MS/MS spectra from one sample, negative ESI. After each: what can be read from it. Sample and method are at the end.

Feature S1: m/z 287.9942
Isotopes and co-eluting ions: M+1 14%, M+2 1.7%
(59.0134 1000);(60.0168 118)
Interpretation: By mass alone: 59.0134 C2H3O2-. Candidate ion formulas, none certain: C8H8N3O5P2-, score 0.14. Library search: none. RT = 1.2 min Energy setting: 35.

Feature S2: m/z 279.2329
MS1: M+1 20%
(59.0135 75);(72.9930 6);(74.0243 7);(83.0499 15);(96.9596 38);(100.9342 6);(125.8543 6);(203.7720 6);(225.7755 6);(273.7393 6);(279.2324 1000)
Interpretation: A weak lead: FA 18:2, C18H32O2, [M-H]-. A better scan would help confirm this. RT = 1.2 min Energy setting: 35.
Assigned peaks: 59.0135: C2H3O2- | 83.0499: C5H7O- | 279.2324: C18H31O2- (precursor)

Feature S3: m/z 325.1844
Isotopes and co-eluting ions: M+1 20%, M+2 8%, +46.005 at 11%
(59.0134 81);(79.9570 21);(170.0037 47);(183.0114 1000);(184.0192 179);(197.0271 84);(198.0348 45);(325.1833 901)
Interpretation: Tentatively 4-dodecan-6-ylbenzenesulfonic acid, CCCCCCC(CCCCC)c1ccc(S(=O)(=O)O)cc1 or a related isomer (C18H30O3S, [M-H]-). Likely class: Benzene and substituted derivatives. RT = 1.2 min Energy setting: 35.
Possible structures for C18H30O3S [M-H]- (probability): 4-dodecan-3-ylbenzenesulfonic acid, CCCCCCCCCC(CC)c1ccc(S(=O)(=O)O)cc1 (0.30) | 4-dodecan-2-ylbenzenesulfonic acid, CCCCCCCCCCC(C)c1ccc(S(=O)(=O)O)cc1 (0.09) | 4-dodecan-6-ylbenzenesulfonic acid, CCCCCCC(CCCCC)c1ccc(S(=O)(=O)O)cc1 (0.03) | 4-(4,6,8-trimethylnonan-3-yl)benzenesulfonic acid, CCC(c1ccc(S(=O)(=O)O)cc1)C(C)CC(C)CC(C)C (0.03) | none of these (0.55)
Assigned peaks: 59.0134: C2H3O2- | 183.0114: C8H7O3S- | 184.0192: C8H8O3S-• | 197.0271: C9H9O3S- | 325.1833: C18H29O3S- (precursor)

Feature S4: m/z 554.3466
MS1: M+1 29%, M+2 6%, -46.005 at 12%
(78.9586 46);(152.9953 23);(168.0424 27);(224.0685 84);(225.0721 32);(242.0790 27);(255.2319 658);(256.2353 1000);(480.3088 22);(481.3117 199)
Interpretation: Composition C26H53NO9P-; not identified further. Some main peaks are unassigned, so the spectrum may be mixed. RT = 1.2 min Energy setting: 35.

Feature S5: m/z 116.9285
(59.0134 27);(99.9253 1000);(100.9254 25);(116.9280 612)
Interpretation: Reads as inorganic or metal-containing ion. A better scan would help confirm this. RT = 1.2 min Energy setting: 35.

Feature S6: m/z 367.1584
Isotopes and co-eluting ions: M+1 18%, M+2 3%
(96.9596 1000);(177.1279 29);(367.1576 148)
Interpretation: [M-H]- of C19H28O5S; best candidate, uncertain: dehydroepiandrosterone sulfate, CC12CCC3C(CC=C4CC(OS(=O)(=O)O)CCC43C)C1CCC2=O. Likely class: Steroids and steroid derivatives. RT = 1.2 min Energy setting: 35.
Possible structures for C19H28O5S [M-H]- (probability): dehydroepiandrosterone sulfate, CC12CCC3C(CC=C4CC(OS(=O)(=O)O)CCC43C)C1CCC2=O (0.59) | CC1CC2C(CC=C3CC(OS(=O)(=O)O)CCC32C)C2CCC(=O)C12 (0.08) | testosterone sulfate, CC12CCC(=O)C=C1CCC1C2CCC2(C)C(OS(=O)(=O)O)CCC12 (0.03) | none of these (0.30)
Assigned peaks: 96.9596: HO4S- | 367.1576: C19H27O5S- (precursor)

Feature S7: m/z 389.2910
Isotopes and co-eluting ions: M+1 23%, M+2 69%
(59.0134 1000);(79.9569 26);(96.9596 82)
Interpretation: Likely formula C21H42O6 ([M-H]-, ion C21H41O6-). RT = 1.2 min Energy setting: 35.
Assigned peaks: 59.0134: C2H3O2-

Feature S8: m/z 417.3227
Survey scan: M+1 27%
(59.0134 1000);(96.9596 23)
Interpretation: Best ion formula, uncertain: C23H45O6-. RT = 1.2 min Energy setting: 35.
Assigned peaks: 59.0134: C2H3O2-

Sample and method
Organism or sample type: Homo sapiens
Acquired on: Thermo Orbitrap Fusion Lumos Tribrid
Clinical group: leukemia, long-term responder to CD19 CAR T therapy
Material: bone marrow serum
Treatment: CD19 CAR T cell therapy
Method: HILIC negative
Time: day 28 after CAR T infusion
Run details: outcome: Long-term responders
Dataset: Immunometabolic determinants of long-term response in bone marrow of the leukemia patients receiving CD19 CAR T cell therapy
